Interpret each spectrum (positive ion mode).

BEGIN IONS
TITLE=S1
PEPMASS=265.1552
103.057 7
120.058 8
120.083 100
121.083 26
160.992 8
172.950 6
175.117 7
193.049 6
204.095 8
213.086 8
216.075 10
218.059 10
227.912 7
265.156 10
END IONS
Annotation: The ion is C14H21N2O3+. Much of the strong signal is not assigned to this ion. Retention time: 127 s.

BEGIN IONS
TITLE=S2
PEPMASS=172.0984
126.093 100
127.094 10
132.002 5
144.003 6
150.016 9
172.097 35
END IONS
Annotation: Mass differences fit CH2O2 to 126.093. Small ions: 126.093 C7H12NO+. No formula scored well. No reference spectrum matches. Retention time: 130 s.

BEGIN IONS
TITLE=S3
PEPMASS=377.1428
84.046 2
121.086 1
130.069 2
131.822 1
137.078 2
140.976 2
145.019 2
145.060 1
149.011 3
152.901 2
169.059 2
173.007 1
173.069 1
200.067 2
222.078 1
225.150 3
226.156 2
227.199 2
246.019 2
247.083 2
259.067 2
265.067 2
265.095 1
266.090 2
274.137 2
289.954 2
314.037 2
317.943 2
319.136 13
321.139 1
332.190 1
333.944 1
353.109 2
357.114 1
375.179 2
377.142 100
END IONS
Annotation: Small ions: 121.086 C5H13O3+, 84.046 C4H6NO+. No formula scored well. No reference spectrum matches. Retention time: 143 s.

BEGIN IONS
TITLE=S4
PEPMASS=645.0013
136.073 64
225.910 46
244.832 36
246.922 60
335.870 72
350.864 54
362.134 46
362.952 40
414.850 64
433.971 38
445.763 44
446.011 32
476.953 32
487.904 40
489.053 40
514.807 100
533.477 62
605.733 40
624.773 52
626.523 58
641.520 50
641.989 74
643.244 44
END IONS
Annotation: Reads as inorganic or metal-containing ion. Confidence 0.65. Retention time: 68 s.

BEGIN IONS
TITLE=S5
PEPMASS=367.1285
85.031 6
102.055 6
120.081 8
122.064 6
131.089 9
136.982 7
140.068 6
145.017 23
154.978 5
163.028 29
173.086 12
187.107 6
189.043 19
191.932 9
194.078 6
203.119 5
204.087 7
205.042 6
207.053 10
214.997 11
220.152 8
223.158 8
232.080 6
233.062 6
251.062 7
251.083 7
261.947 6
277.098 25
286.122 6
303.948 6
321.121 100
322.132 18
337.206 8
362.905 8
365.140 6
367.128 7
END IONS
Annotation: C18H18F3N2O3+; most likely C18H17F3N2O3 as [M+H]+. No structure assigned. This scan alone may not settle the call. Confidence 0.80. Retention time: 129 s.
Assigned peaks: 120.081: C8H10N+; 163.028: C8H5NO3+•; 189.043: C10H7NO3+•; 194.078: C11H10F2N+; 205.042: C10H6FN2O2+; 214.997: C9H2F3O3+; 232.080: C10H12F2NO3+; 233.062: C13H10FO3+; 251.062: C15H8FN2O+; 251.083: C15H11N2O2+; 277.098: C15H12F3N2+ (C3H6O3 lost); 322.132: C17H17F3N2O+•; 367.128: C18H18F3N2O3+ precursor
Structure candidates for C18H17F3N2O3 [M+H]+, most likely first: Ridogrel, O=C(O)CCCCON=C(c1cccnc1)c1cccc(C(F)(F)F)c1 (0.25); none of these (0.75)

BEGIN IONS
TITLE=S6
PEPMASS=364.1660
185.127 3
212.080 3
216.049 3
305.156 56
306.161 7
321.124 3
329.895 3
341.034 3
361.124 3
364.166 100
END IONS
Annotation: Best ion formula, uncertain: C21H22N3O3+. This scan alone may not settle the call. Retention time: 142 s.

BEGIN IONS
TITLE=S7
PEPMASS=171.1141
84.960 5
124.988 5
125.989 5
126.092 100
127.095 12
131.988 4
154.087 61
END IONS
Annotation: Mass differences fit CH3NO to 126.092. Small ions: 126.092 C7H12NO+. No formula scored well. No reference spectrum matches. Retention time: 91 s.

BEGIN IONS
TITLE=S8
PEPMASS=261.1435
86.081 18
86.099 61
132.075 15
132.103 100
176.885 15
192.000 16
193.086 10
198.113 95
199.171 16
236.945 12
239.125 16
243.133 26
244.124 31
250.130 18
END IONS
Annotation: The ion is C11H21N2O5+. This scan alone may not settle the call. Retention time: 105 s.

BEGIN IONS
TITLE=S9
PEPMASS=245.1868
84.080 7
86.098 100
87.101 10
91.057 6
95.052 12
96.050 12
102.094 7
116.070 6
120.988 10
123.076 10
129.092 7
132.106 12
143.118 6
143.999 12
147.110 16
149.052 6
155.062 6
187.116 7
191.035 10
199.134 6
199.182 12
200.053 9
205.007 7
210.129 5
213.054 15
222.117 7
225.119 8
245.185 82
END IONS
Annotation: Mass differences fit CH2O2 to 199.182. Small ions: 129.092 C7H13O2+, 86.098 C5H12N+. Tentative formulas, best first: C12H25N2O3+ 0.19. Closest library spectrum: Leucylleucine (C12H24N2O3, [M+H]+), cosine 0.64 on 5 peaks; too weak to name it. Retention time: 142 s.

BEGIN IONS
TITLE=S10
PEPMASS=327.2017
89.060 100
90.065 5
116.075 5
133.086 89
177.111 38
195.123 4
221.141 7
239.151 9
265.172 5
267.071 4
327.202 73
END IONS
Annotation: C14H30O8, seen as [M+H]+; assigned to heptaethylene glycol, OCCOCCOCCOCCOCCOCCOCCO. This scan alone may not settle the call. Confidence 0.93. Retention time: 141 s.
Assigned peaks: 89.060: C4H9O2+ from *CCOCCO; 133.086: C6H13O3+ from *CCOCCOCCO; 239.151: C10H23O6+ from *OCCOCCOCCOCCOCCO; 327.202: C14H31O8+ precursor
Structure candidates for C14H30O8 [M+H]+, most likely first: heptaethylene glycol, OCCOCCOCCOCCOCCOCCOCCO (0.93); none of these (0.07)

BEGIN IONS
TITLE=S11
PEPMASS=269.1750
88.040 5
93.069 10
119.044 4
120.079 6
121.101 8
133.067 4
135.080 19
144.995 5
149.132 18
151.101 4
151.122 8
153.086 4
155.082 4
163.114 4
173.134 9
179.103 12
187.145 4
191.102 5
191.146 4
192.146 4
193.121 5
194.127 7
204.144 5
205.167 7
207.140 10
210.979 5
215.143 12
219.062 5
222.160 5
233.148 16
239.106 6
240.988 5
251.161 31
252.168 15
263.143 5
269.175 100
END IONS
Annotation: No formula scored well. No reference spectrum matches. Retention time: 146 s.

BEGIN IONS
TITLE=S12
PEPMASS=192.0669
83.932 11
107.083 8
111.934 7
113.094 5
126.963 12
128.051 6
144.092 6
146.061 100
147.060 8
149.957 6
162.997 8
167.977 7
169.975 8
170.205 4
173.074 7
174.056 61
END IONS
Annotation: Tentatively (2-oxo-2,3-dihydro-1H-indol-3-yl)acetic acid, O=C(O)CC1C(O)=Nc2ccccc21 (C10H9NO3, [M+H]+). This scan alone may not settle the call. Confidence 0.54. Retention time: 146 s.
Assigned peaks: 128.051: C9H6N+ (CH2O2 + H2O lost); 146.061: C9H8NO+ (CH2O2 lost); 174.056: C10H8NO2+ (H2O lost)
Structure candidates for C10H9NO3 [M+H]+, most likely first: (2-oxo-2,3-dihydro-1H-indol-3-yl)acetic acid, O=C(O)CC1C(O)=Nc2ccccc21 (0.54); 5-hydroxyindole-3-acetic acid, O=C(O)Cc1c[nH]c2ccc(O)cc12 (0.04); none of these (0.42)

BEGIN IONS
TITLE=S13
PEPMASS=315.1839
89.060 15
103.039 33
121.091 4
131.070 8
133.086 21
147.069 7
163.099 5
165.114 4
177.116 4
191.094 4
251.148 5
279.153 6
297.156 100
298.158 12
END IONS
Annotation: Likely magnesium adduct ion: MgC15H31O3S+. Confidence 0.50. Retention time: 130 s.

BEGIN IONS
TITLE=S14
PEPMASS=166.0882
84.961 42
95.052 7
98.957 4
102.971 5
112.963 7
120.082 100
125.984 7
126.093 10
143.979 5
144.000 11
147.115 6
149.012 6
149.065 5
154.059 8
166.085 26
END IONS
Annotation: Mass differences fit CH2O2 to 120.082. Small ions: 126.093 C7H12NO+, 120.082 C8H10N+. No formula scored well. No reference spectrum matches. Retention time: 37 s.

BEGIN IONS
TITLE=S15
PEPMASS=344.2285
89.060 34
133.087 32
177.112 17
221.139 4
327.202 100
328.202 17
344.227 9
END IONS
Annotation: The ion is C14H34NO8+. This scan alone may not settle the call. Retention time: 141 s.

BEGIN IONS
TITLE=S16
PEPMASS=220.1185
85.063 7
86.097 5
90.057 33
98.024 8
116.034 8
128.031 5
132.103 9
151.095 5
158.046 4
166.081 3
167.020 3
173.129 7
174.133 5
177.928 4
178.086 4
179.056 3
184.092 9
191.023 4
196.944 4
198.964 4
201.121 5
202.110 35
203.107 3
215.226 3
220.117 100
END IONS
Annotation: Mass differences fit H2O to 202.110. Small ions: 132.103 C6H14NO2+, 86.097 C5H12N+. No formula scored well. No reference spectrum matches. Retention time: 50 s.

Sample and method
Organism or sample type: Homo sapiens
Instrument: maXis impact HD
Preparation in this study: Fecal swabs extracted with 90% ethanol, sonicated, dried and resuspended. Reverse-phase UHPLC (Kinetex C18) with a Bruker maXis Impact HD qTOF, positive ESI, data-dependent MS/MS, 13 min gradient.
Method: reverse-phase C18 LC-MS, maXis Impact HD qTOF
Extract: 90% ethanol-water
Material: stool (fecal swab)
Dataset: American Gut Phase 1 - Metabolomics
Repository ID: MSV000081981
